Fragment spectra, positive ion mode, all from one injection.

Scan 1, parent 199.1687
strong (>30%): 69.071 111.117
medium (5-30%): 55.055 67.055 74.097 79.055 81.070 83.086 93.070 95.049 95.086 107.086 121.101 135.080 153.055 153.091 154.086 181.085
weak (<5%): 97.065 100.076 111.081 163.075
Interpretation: Ion C12H23O2+, likely [M+H]+ of C12H22O2; structure open. Estimated probability 0.85. tR 3.9 min.
Annotated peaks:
  55.055: C4H7+
  67.055: C5H7+
  69.071: C5H9+
  79.055: C6H7+
  81.070: C6H9+
  83.086: C6H11+
  93.070: C7H9+
  95.049: C6H7O+
  95.086: C7H11+
  97.065: C6H9O+
  107.086: C8H11+
  111.081: C7H11O+
  111.117: C8H15+
  121.101: C9H13+

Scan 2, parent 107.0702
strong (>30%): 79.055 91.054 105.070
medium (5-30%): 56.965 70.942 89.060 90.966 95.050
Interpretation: Ion formula C4H11O3+; adduct and structure open. A better scan would help confirm this. Much of the strong signal is not assigned to this ion. tR 3.6 min.

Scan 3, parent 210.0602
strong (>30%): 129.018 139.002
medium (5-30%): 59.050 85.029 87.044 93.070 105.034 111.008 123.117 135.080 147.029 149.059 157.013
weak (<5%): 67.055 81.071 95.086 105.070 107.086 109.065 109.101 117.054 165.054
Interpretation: [M+NH4]+ of C6H8O7, probably Citric acid, O=C(O)CC(O)(CC(=O)O)C(=O)O. Class: Carboxylic acids and derivatives. Estimated probability 0.82. tR 3.7 min.
Possible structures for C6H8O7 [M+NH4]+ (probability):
  Citric acid, O=C(O)CC(O)(CC(=O)O)C(=O)O: 0.82
  something else: 0.18
Annotated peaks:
  59.050: C3H7O+
  67.055: C5H7+
  85.029: C4H5O2+
  87.044: C4H7O2+
  111.008: C5H3O3+
  117.054: C5H9O3+
  129.018: C5H5O4+
  147.029: C5H7O5+
  157.013: C6H5O5+

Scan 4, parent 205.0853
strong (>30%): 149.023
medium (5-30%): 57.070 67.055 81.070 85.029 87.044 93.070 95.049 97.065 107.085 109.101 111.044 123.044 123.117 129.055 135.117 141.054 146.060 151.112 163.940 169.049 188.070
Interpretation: Ion formula probably C12H13O3+. Estimated probability 0.86. tR 3.7 min.
Annotated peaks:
  57.070: C4H9+
  67.055: C5H7+
  81.070: C6H9+
  85.029: C4H5O2+
  87.044: C4H7O2+
  93.070: C7H9+
  95.049: C6H7O+
  97.065: C6H9O+
  107.085: C8H11+
  111.044: C6H7O2+
  123.044: C7H7O2+
  129.055: C6H9O3+
  141.054: C7H9O3+
  149.023: C8H5O3+

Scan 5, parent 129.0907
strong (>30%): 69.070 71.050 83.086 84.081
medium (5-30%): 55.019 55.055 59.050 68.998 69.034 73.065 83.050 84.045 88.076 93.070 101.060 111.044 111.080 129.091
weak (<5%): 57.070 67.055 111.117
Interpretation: Neutral losses: H2O to 111.080, CH2O2 to 83.086, C2H6O to 83.050, C2H4O2 to 69.070. Low-mass fragments fit 111.080 C7H11O+, 101.060 C5H9O2+, 88.076 C4H10NO+, 84.081 C5H10N+, 84.045 C4H6NO+, 83.086 C6H11+, 83.050 C5H7O+, 73.065 C4H9O+, 71.050 C4H7O+, 69.070 C5H9+, 69.034 C4H5O+, 59.050 C3H7O+, 55.055 C4H7+, 55.019 C3H3O+. tR 3.7 min.

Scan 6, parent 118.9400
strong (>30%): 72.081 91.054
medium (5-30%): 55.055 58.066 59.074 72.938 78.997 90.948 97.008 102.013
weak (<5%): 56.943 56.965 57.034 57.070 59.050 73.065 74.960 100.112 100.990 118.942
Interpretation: No annotation. tR 3.8 min.

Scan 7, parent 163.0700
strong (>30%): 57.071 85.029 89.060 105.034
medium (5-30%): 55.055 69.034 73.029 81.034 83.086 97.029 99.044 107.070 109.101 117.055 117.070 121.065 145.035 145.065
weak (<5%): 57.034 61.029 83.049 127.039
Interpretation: Low-mass fragments fit 117.055 C5H9O3+, 107.070 C4H11O3+, 89.060 C4H9O2+, 85.029 C4H5O2+, 73.029 C3H5O2+. tR 3.6 min.

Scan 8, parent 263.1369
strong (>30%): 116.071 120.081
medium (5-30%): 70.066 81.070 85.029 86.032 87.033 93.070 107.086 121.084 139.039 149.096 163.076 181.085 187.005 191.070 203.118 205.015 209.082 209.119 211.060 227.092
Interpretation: Low-mass fragments fit 149.096 C10H13O+, 139.039 C7H7O3+, 120.081 C8H10N+, 116.071 C5H10NO2+, 107.086 C8H11+, 93.070 C7H9+, 85.029 C4H5O2+, 81.070 C6H9+, 70.066 C4H8N+. Formula candidates: C14H19N2O3+, score 0.09. tR 3.8 min.

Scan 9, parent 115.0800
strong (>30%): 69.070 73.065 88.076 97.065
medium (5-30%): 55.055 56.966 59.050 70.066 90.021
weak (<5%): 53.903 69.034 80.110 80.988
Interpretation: No annotation. tR 3.7 min.

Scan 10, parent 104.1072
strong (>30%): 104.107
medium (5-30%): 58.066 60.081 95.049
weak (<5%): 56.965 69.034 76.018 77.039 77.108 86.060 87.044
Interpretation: [M]+ of C5H14NO, probably Choline, C[N+](C)(C)CCO. Class: Organonitrogen compounds. Estimated probability 0.72. tR 3.9 min.
Possible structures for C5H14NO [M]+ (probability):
  Choline, C[N+](C)(C)CCO: 0.72
  something else: 0.28
Annotated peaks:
  58.066: C3H8N+ dimethyliminium
  60.081: C3H10N+ protonated trimethylamine
  104.107: C5H14NO+ precursor

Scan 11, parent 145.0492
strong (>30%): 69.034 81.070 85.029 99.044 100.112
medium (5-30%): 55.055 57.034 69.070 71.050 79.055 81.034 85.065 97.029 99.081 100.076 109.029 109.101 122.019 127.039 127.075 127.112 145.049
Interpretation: Ion formula C6H9O4+; adduct and structure open. Estimated probability 0.99. tR 3.6 min.
Annotated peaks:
  55.055: C4H7+
  57.034: C3H5O+
  69.034: C4H5O+
  71.050: C4H7O+
  81.034: C5H5O+
  85.029: C4H5O2+
  97.029: C5H5O2+
  99.044: C5H7O2+
  109.029: C6H5O2+
  127.039: C6H7O3+
  145.049: C6H9O4+ precursor

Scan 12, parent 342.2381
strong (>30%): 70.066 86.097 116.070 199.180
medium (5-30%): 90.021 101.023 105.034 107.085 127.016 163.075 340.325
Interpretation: [M+H]+ of C17H31N3O4; a weak lead is Ile-Ile-Pro, CCC(C)C(N)C(=O)NC(C(=O)N1CCCC1C(=O)O)C(C)CC or something close to it. Class: Carboxylic acids and derivatives. Estimated probability 0.52. tR 3.7 min.
Possible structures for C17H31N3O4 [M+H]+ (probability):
  Ile-Ile-Pro, CCC(C)C(N)C(=O)NC(C(=O)N1CCCC1C(=O)O)C(C)CC: 0.25
  Ile-Leu-Pro, CCC(C)C(N)C(=O)NC(CC(C)C)C(=O)N1CCCC1C(=O)O: 0.08
  Leu-Ile-Pro, CCC(C)C(NC(=O)C(N)CC(C)C)C(=O)N1CCCC1C(=O)O: 0.05
  Leu-Leu-Pro, CC(C)CC(N)C(=O)NC(CC(C)C)C(=O)N1CCCC1C(=O)O: 0.05
  something else: 0.57
Annotated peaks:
  70.066: C4H8N+
  86.097: C5H12N+
  101.023: C4H5O3+
  105.034: C7H5O+
  107.085: C8H11+
  116.070: C5H10NO2+
  163.075: C10H11O2+
  199.180: C11H23N2O+

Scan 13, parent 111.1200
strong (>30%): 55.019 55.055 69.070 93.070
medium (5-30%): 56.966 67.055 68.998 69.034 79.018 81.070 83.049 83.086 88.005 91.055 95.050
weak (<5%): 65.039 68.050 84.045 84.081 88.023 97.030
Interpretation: Not annotated. tR 3.8 min.

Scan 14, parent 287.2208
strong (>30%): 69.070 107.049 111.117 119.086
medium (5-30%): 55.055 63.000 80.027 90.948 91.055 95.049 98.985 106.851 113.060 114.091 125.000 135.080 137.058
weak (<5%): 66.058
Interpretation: [M+H]+ of C16H30O4, probably 2,2,4-Trimethyl-1,3-pentadienol diisobutyrate, CC(C)C(=O)OCC(C)(C)C(OC(=O)C(C)C)C(C)C. Estimated probability 0.80. tR 3.8 min.
Possible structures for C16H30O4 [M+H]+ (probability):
  2,2,4-Trimethyl-1,3-pentadienol diisobutyrate, CC(C)C(=O)OCC(C)(C)C(OC(=O)C(C)C)C(C)C: 0.80
  something else: 0.20
Annotated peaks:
  55.055: C4H7+
  69.070: C5H9+
  91.055: C7H7+
  95.049: C6H7O+
  107.049: C7H7O+
  111.117: C8H15+
  113.060: C6H9O2+
  119.086: C9H11+
  135.080: C9H11O+

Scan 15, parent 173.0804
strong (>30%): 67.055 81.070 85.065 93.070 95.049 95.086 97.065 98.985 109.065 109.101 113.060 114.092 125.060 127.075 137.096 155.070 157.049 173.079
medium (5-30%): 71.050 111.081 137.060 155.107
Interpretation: Neutral losses: H2O to 155.070, CH2O2 to 127.075, C2H4O2 to 113.060, CH2O2 + H2O to 109.065. Low-mass fragments fit 125.060 C7H9O2+, 113.060 C6H9O2+, 111.081 C7H11O+, 109.065 C7H9O+, 97.065 C6H9O+, 95.086 C7H11+, 95.049 C6H7O+, 93.070 C7H9+, 85.065 C5H9O+, 81.070 C6H9+, 71.050 C4H7O+, 67.055 C5H7+. tR 3.8 min.

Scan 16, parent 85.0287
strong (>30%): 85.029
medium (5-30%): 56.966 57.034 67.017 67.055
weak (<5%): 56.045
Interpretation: Neutral losses: CO to 57.034. Low-mass fragments fit 57.034 C3H5O+. tR 3.6 min.

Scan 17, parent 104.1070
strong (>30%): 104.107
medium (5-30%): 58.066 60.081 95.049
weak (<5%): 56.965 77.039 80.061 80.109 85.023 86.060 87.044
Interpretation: Ion formula probably C5H14NO+. Class: Organonitrogen compounds. Estimated probability 0.73. tR 3.7 min.
Annotated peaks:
  58.066: C3H8N+
  60.081: C3H10N+
  104.107: C5H14NO+ precursor

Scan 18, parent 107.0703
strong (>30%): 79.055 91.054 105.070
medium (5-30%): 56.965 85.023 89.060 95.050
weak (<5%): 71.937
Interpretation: Ion formula C4H11O3+; adduct and structure open. A better scan would help confirm this. Much of the strong signal is not assigned to this ion. tR 3.8 min.

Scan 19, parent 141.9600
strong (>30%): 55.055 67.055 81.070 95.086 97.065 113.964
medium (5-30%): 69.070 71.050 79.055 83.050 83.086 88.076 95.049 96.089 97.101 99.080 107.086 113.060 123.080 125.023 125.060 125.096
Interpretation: No confident match or formula. tR 3.7 min.

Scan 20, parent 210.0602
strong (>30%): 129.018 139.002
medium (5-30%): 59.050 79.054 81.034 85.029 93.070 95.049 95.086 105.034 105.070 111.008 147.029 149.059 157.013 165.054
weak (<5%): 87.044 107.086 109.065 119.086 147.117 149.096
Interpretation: [M+NH4]+ of C6H8O7, probably Citric acid, O=C(O)CC(O)(CC(=O)O)C(=O)O. Class: Carboxylic acids and derivatives. Estimated probability 0.81. tR 3.9 min.
Possible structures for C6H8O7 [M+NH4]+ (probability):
  Citric acid, O=C(O)CC(O)(CC(=O)O)C(=O)O: 0.81
  something else: 0.19
Annotated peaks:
  59.050: C3H7O+
  81.034: C5H5O+
  85.029: C4H5O2+
  87.044: C4H7O2+
  111.008: C5H3O3+
  129.018: C5H5O4+
  147.029: C5H7O5+
  157.013: C6H5O5+

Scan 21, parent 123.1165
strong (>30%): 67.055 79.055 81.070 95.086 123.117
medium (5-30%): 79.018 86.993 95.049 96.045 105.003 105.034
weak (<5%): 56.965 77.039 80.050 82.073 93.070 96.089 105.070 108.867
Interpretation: Ion formula C9H15+; adduct and structure open. A better scan would help confirm this. Estimated probability 0.98. tR 3.8 min.
Annotated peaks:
  67.055: C5H7+
  79.055: C6H7+
  81.070: C6H9+
  95.086: C7H11+
  123.117: C9H15+ precursor

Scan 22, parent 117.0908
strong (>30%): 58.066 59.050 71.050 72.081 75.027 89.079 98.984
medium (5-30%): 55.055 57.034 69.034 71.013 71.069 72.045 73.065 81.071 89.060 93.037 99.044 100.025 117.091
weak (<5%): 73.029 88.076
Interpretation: Ion formula probably C6H13O2+. Much of the strong signal is not assigned to this ion. tR 3.7 min.

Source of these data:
Organisms in the study include: Bacteria, Fungi
Mass spectrometer: Q Exactive Plus
Material: building material coupon swab
Setting: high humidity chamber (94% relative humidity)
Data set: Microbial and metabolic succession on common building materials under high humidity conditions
Tags: metabolomics, built environment
